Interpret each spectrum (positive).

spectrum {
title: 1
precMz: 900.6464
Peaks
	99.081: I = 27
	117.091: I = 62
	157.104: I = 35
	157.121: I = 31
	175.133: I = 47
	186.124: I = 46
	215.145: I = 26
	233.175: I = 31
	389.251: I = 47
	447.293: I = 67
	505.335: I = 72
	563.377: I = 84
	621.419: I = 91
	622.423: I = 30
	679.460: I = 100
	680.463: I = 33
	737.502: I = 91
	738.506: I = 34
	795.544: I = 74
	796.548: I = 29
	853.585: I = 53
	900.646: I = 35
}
By mass alone: 117.091 C6H13O2+, 99.081 C6H11O+. No formula scored well. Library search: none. Eluted at 654 s.

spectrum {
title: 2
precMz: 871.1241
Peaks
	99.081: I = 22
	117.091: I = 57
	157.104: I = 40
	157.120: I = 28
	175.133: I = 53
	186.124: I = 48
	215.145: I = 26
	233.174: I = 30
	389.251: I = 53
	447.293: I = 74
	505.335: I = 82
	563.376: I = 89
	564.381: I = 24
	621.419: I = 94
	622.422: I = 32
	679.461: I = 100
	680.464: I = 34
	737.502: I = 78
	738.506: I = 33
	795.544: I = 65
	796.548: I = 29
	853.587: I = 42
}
By mass alone: 117.091 C6H13O2+, 99.081 C6H11O+. No formula scored well. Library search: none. Eluted at 640 s.

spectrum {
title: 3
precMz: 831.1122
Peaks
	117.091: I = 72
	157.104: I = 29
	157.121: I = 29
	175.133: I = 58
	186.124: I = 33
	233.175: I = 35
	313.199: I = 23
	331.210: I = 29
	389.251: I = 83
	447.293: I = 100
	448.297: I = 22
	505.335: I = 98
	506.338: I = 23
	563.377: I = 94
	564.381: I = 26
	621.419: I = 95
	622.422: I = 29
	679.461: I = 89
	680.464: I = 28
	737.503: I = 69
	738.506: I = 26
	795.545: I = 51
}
By mass alone: 117.091 C6H13O2+. No formula scored well. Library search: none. Eluted at 631 s.

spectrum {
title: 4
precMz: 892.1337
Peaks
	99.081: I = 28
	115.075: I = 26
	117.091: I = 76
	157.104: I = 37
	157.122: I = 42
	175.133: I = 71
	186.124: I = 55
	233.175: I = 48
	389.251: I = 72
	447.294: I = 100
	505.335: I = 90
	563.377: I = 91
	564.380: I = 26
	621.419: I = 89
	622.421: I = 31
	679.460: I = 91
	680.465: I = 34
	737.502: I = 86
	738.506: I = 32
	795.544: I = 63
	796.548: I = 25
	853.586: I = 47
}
By mass alone: 117.091 C6H13O2+, 115.075 C6H11O2+, 99.081 C6H11O+. No formula scored well. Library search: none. Eluted at 648 s.

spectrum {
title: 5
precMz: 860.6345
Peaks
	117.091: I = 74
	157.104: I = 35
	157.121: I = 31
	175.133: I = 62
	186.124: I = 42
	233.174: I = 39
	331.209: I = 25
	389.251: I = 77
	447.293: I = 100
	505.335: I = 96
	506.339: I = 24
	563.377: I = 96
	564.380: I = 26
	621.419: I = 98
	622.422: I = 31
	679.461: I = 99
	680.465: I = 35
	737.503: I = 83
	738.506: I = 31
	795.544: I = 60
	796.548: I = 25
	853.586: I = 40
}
By mass alone: 117.091 C6H13O2+. No formula scored well. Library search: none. Eluted at 642 s.

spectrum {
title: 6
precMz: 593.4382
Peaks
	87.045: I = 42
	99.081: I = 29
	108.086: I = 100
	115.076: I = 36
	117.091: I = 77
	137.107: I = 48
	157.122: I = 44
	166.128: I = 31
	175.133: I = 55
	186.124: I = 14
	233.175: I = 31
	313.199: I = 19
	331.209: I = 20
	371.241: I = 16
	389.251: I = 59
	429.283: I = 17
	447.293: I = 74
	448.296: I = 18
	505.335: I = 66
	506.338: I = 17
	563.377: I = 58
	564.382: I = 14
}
By mass alone: 137.107 C8H13N2+, 117.091 C6H13O2+, 115.076 C6H11O2+, 99.081 C6H11O+. No formula scored well. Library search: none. Eluted at 656 s.

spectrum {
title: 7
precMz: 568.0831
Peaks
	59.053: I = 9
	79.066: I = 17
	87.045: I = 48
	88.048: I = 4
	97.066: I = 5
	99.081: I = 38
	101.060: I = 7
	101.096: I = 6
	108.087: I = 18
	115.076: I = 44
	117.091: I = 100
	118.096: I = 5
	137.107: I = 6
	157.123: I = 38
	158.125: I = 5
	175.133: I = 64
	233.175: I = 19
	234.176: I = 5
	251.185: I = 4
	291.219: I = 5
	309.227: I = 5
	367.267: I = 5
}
By mass alone: 157.123 C9H17O2+, 137.107 C8H13N2+, 117.091 C6H13O2+, 115.076 C6H11O2+, 101.096 C6H13O+, 101.060 C5H9O2+, 99.081 C6H11O+, 97.066 C6H9O+. No formula scored well. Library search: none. Eluted at 640 s.

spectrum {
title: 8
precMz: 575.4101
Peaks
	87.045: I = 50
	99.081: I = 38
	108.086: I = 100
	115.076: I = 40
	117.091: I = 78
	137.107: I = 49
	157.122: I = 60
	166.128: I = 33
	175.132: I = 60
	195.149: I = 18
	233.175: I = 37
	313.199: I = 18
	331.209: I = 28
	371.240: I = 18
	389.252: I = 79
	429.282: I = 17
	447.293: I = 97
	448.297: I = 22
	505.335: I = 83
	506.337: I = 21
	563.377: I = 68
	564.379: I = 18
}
By mass alone: 137.107 C8H13N2+, 117.091 C6H13O2+, 115.076 C6H11O2+, 99.081 C6H11O+, 87.045 C4H7O2+. No formula scored well. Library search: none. Eluted at 641 s.

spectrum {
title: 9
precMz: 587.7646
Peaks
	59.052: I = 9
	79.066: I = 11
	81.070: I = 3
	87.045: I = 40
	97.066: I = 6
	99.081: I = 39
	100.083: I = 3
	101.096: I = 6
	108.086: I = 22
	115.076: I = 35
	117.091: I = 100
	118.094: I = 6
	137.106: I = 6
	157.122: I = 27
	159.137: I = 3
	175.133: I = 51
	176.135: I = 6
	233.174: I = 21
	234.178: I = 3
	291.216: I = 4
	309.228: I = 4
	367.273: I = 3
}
By mass alone: 117.091 C6H13O2+, 115.076 C6H11O2+, 99.081 C6H11O+, 87.045 C4H7O2+. No formula scored well. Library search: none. Eluted at 653 s.

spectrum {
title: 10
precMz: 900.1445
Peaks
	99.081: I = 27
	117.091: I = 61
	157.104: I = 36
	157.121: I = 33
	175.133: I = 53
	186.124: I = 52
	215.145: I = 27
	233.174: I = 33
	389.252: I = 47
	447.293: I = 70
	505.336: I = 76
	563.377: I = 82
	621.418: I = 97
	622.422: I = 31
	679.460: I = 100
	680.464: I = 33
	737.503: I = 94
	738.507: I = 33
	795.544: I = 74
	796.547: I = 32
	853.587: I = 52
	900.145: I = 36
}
By mass alone: 117.091 C6H13O2+, 99.081 C6H11O+. No formula scored well. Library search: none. Eluted at 652 s.

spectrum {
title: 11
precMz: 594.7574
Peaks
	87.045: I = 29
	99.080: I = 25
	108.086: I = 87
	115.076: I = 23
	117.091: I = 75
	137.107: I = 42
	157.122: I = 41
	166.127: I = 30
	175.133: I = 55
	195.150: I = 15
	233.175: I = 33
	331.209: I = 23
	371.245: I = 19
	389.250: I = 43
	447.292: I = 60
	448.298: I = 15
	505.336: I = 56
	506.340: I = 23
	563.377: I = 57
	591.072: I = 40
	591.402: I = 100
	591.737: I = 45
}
By mass alone: 137.107 C8H13N2+, 117.091 C6H13O2+. No formula scored well. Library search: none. Eluted at 646 s.

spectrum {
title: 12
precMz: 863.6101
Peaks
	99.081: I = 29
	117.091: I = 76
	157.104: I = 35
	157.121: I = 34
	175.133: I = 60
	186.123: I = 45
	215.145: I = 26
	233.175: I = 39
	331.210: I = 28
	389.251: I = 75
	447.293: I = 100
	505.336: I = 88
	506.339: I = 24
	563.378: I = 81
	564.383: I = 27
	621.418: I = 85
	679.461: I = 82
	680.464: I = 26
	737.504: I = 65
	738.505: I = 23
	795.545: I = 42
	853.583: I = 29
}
By mass alone: 117.091 C6H13O2+, 99.081 C6H11O+. No formula scored well. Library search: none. Eluted at 633 s.

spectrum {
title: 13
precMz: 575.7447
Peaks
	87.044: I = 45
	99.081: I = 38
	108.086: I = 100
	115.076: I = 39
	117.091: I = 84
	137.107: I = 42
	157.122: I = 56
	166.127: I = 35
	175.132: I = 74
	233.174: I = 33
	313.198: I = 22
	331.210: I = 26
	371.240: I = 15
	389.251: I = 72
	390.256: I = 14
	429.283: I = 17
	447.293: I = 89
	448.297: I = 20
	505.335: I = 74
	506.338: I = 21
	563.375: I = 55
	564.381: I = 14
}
By mass alone: 115.076 C6H11O2+, 99.081 C6H11O+, 87.044 C4H7O2+. No formula scored well. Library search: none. Eluted at 637 s.

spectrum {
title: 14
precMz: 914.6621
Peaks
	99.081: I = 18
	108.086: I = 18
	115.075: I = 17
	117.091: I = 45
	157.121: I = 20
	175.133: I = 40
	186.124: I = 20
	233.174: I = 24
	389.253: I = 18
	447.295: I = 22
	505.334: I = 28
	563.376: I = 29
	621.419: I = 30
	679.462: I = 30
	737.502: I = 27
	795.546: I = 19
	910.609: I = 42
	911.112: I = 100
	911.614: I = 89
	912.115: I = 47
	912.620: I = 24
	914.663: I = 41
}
By mass alone: 99.081 C6H11O+. No formula scored well. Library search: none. Eluted at 656 s.

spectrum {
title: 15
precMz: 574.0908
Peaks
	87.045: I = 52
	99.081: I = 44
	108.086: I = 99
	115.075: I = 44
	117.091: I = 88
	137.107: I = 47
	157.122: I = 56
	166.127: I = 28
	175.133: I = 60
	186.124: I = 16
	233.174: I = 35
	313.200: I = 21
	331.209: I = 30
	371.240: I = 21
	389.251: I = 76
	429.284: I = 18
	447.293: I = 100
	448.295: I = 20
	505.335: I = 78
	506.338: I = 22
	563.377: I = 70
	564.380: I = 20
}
By mass alone: 137.107 C8H13N2+, 117.091 C6H13O2+, 99.081 C6H11O+. No formula scored well. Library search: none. Eluted at 643 s.

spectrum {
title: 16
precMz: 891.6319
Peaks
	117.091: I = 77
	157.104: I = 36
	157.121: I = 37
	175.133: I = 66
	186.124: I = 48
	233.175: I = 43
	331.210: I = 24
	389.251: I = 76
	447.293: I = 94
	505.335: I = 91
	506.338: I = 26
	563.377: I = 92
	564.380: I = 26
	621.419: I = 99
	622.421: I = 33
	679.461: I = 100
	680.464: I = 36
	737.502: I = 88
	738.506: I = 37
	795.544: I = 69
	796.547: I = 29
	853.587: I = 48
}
By mass alone: 117.091 C6H13O2+. No formula scored well. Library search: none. Eluted at 651 s.

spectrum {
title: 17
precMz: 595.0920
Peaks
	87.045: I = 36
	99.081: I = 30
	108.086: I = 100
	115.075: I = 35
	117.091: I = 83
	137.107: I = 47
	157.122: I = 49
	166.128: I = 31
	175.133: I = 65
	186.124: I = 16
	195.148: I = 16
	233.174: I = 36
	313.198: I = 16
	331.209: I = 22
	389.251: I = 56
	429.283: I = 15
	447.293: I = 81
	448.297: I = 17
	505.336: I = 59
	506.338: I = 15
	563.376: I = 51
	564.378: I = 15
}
By mass alone: 157.122 C9H17O2+, 137.107 C8H13N2+, 117.091 C6H13O2+, 115.075 C6H11O2+, 99.081 C6H11O+. No formula scored well. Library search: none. Eluted at 650 s.

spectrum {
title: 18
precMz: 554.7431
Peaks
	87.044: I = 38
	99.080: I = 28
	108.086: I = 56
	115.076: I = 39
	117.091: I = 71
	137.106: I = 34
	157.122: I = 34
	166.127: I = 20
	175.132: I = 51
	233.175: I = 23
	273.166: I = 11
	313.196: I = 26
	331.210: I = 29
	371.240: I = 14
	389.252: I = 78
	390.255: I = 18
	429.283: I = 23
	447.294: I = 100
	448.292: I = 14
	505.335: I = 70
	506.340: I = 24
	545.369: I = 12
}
By mass alone: 115.076 C6H11O2+, 87.044 C4H7O2+. No formula scored well. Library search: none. Eluted at 633 s.

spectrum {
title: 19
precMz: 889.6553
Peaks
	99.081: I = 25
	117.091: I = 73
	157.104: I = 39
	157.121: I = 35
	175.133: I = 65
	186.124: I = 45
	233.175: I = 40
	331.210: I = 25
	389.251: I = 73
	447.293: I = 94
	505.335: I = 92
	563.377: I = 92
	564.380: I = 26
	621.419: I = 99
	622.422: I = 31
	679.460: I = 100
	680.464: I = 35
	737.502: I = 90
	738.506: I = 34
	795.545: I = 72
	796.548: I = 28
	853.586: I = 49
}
By mass alone: 117.091 C6H13O2+, 99.081 C6H11O+. No formula scored well. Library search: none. Eluted at 655 s.

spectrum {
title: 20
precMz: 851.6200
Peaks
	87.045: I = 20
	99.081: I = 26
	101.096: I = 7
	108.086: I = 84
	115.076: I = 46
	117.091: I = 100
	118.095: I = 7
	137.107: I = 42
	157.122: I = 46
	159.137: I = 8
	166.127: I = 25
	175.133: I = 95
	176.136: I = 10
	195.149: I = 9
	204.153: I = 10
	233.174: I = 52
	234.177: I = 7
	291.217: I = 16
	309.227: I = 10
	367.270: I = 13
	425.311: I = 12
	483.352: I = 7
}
By mass alone: 157.122 C9H17O2+, 137.107 C8H13N2+, 117.091 C6H13O2+, 115.076 C6H11O2+, 101.096 C6H13O+, 99.081 C6H11O+. No formula scored well. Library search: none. Eluted at 638 s.

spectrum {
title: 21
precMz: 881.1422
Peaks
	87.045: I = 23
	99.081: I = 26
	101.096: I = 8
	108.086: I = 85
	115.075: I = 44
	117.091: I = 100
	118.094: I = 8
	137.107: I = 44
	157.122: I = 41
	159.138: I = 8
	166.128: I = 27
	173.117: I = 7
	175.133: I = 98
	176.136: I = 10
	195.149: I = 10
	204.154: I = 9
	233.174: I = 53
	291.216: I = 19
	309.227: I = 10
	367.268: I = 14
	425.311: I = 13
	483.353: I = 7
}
By mass alone: 157.122 C9H17O2+, 137.107 C8H13N2+, 117.091 C6H13O2+, 115.075 C6H11O2+, 101.096 C6H13O+, 99.081 C6H11O+. No formula scored well. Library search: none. Eluted at 651 s.

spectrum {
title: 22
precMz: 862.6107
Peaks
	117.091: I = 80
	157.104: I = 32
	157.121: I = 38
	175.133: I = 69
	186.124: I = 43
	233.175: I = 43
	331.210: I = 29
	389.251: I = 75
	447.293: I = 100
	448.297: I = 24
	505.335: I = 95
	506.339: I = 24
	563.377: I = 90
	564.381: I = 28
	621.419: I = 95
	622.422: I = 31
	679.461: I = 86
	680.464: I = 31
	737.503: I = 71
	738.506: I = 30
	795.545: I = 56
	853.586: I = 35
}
By mass alone: 117.091 C6H13O2+. No formula scored well. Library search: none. Eluted at 636 s.

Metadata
Source given for the study: food fermentation metagenome
Acquired on: maXis
Study design: Untargeted metabolomics survey of fermented liquids, beverages and infant formulas from the Global FoodOmics project, extracted with ethanol. The runs cover many different food types with no treatment design; blanks and standard mixes are included.
Preparation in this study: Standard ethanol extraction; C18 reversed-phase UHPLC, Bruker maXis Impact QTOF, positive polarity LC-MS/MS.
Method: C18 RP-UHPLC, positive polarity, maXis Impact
Material: Belgian Abbey Yeast
Food category: Yeast
Extract: ethanol
Study: GFOP - Food - Plate18 fermentedLQ
Tags: Global FoodOmics, GFOP, food, fermented, liquid, beverage
Accession: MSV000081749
